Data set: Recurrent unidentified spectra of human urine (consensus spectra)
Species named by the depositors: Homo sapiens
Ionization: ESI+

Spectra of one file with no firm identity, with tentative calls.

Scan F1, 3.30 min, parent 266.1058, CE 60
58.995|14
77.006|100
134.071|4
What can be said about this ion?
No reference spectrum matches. Ranked ion formulas (unconfirmed): C10H20NO5S+, score 0.87. Top candidate: [M+H]+ of C10H19NO5S. Assuming C10H20NO5S+: fragments: 77.006 C2H5OS+, 58.995 C2H3S+.

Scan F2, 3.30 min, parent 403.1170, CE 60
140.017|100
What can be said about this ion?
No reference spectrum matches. Ranked ion formulas (unconfirmed): C16H23N2O8S+, score 0.69. Top candidate: [M+H]+ of C16H22N2O8S.

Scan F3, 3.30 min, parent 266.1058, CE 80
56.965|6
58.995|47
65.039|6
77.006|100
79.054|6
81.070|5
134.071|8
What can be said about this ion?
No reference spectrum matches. Ranked ion formulas (unconfirmed): C10H20NO5S+, score 0.66. Top candidate: [M+H]+ of C10H19NO5S. Assuming C10H20NO5S+: main product ions: 81.070 C6H9+, 79.054 C6H7+, 77.006 C2H5OS+, 65.039 C5H5+, 58.995 C2H3S+.

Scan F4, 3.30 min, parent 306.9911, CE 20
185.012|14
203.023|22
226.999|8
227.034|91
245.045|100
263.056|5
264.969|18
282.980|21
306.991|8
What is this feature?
Tentative composition C13H7O7S+. Much of the strong signal is not assigned to this ion.

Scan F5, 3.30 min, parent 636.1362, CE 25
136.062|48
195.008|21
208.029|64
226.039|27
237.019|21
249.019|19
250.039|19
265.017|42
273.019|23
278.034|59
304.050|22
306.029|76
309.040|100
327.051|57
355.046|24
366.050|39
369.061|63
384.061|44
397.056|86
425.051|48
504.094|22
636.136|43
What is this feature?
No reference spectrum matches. No formula scored well. Mass differences fit C5H8O4 to 504.094. Low-mass fragments fit 136.062 C5H6N5+. Commonly read as 136.062 (protonated adenine), though other structures fit.

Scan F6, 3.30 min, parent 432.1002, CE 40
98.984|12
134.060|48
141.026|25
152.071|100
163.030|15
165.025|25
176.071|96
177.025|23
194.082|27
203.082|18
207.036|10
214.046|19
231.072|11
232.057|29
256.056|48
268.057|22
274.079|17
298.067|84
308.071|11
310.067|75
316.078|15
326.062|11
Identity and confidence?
Reads as calcium adduct ion (CaC14H24N4O7S+).

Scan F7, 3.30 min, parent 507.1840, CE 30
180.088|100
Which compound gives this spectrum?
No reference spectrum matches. No formula scored well.

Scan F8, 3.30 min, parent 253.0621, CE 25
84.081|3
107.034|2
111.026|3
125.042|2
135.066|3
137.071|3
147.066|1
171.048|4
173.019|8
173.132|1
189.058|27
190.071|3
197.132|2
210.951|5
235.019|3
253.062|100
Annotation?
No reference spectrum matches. No formula scored well.

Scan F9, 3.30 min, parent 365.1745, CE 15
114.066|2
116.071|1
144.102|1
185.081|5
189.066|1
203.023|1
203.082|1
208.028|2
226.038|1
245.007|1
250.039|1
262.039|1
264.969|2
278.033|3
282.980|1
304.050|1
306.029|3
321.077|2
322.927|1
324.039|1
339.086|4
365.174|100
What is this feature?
Tentative composition C15H29N2O6S+. A better scan would help confirm this.

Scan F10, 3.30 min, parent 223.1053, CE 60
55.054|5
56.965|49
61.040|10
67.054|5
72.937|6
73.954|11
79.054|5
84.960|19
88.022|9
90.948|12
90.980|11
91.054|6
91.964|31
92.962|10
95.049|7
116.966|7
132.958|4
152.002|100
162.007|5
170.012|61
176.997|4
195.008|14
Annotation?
Tentative composition C9H16N2NaO3+. May be an in-source fragment. Much of the strong signal is not assigned to this ion.

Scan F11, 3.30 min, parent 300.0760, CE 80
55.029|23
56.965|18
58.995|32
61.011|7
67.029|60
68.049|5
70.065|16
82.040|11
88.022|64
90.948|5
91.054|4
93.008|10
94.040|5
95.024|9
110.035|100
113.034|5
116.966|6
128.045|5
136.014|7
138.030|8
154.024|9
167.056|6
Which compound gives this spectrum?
Ion C10H14N5O4S+, likely [M+H]+ of C10H13N5O4S; structure open. A better scan would help confirm this.
Peak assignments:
- m/z 55.029 C2H3N2+
- m/z 58.995 C2H3S+
- m/z 61.011 C2H5S+
- m/z 67.029 C3H3N2+
- m/z 68.049 C4H6N+
- m/z 70.065 C4H8N+
- m/z 82.040 C3H4N3+
- m/z 88.022 C3H6NS+
- m/z 91.054 C7H7+
- m/z 93.008 C4HN2O+
- m/z 94.040 C4H4N3+
- m/z 95.024 C4H3N2O+
- m/z 110.035 C4H4N3O+ (loss of C6H10N2O3S)
- m/z 113.034 C4H5N2O2+ (loss of C6H9N3O2S)
- m/z 128.045 C4H6N3O2+ (loss of C6H8N2O2S)
- m/z 138.030 C5H4N3O2+ (loss of C5H10N2O2S)
- m/z 154.024 C5H4N3O3+ (loss of C5H10N2OS)
- m/z 167.056 C6H7N4O2+ (loss of C4H7NO2S)

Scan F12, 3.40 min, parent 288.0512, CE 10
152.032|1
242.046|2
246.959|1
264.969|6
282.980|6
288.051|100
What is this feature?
Reads as inorganic or metal-containing ion.

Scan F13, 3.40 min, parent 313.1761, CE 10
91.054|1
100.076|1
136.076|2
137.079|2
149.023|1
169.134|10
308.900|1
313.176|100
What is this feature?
Tentative composition C15H25N2O5+.
Peak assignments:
- m/z 91.054 C7H7+
- m/z 100.076 C5H10NO+
- m/z 136.076 C8H10NO+ (loss of C7H15NO4)
- m/z 149.023 C8H5O3+ (loss of C7H20N2O2)
- m/z 169.134 C9H17N2O+ (loss of C6H8O4)
- m/z 313.176 C15H25N2O5+ (precursor)

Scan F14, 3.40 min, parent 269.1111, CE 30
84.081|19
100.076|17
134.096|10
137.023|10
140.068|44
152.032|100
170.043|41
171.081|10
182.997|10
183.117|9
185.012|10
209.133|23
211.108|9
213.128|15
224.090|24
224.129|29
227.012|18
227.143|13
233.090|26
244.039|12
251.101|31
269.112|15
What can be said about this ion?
Tentative composition C10H18N2NaO5+. Class: Carboxylic acids and derivatives.
Peak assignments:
- m/z 84.081 C5H10N+ (loss of C5H8NNaO5)
- m/z 100.076 C5H10NO+ (loss of C5H8NNaO4)
- m/z 134.096 C9H12N+ (loss of CH6NNaO5)
- m/z 137.023 C7H5O3+ (loss of C3H13N2NaO2)
- m/z 140.068 C5H11NNaO2+ (loss of C5H7NO3)
- m/z 152.032 C5H7NNaO3+ (loss of C5H11NO2)
- m/z 170.043 C5H9NNaO4+ (loss of C5H9NO)
- m/z 211.108 C10H15N2O3+ (loss of H3NaO2)
- m/z 224.090 C9H15NNaO4+ (loss of CH3NO)
- m/z 251.101 C10H16N2NaO4+ (loss of H2O)
- m/z 269.112 C10H18N2NaO5+ (precursor)

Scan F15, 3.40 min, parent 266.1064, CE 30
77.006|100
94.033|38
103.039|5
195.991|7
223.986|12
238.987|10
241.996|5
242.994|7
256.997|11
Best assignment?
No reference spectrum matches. Ranked ion formulas (unconfirmed): C10H20NO5S+, score 0.55. Top candidate: [M+H]+ of C10H19NO5S. Assuming C10H20NO5S+: main product ions: 103.039 C4H7O3+, 94.033 C2H8NOS+, 77.006 C2H5OS+.

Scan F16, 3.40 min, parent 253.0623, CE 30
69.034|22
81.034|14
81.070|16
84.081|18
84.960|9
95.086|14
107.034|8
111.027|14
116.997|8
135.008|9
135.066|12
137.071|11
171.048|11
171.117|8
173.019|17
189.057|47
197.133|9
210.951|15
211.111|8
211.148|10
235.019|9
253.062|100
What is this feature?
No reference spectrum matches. No formula scored well. Low-mass fragments fit 137.071 C7H9N2O+, 95.086 C7H11+, 81.070 C6H9+, 81.034 C5H5O+, 69.034 C4H5O+.

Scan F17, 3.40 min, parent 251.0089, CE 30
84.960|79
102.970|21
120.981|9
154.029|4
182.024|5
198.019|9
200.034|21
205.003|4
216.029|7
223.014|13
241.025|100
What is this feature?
Reads as calcium adduct ion (CaC7H7N4O4+).

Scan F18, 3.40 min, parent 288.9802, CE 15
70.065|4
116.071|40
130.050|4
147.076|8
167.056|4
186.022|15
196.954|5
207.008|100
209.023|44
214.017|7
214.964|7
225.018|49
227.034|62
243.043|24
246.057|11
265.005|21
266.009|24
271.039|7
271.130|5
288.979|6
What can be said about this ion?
Reads as metal adduct ion.

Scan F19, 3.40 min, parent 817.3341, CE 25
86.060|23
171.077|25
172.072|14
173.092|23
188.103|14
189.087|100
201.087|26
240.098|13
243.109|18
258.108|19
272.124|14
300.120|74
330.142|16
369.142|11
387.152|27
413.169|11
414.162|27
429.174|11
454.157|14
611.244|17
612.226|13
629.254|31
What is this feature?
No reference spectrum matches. No formula scored well. Low-mass fragments fit 173.092 C7H13N2O3+, 172.072 C6H10N3O3+, 171.077 C7H11N2O3+, 86.060 C4H8NO+.

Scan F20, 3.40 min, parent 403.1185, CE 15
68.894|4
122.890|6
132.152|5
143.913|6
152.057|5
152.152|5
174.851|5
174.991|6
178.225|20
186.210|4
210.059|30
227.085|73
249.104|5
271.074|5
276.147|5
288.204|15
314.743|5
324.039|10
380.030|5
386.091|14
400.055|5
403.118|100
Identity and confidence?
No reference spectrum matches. Ranked ion formulas (unconfirmed): C16H23N2O8S+, score 0.28. Mass differences fit NH3 to 386.091.

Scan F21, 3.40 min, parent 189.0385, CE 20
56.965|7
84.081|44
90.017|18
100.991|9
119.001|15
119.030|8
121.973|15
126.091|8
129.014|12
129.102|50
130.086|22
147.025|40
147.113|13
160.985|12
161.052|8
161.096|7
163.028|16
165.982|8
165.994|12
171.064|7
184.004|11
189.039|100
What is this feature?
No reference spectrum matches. No formula scored well.

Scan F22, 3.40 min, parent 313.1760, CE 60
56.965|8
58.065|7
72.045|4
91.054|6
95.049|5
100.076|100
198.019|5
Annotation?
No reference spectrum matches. Ranked ion formulas (unconfirmed): C15H25N2O5+, score 0.32. Low-mass fragments fit 100.076 C5H10NO+, 91.054 C7H7+, 58.065 C3H8N+.
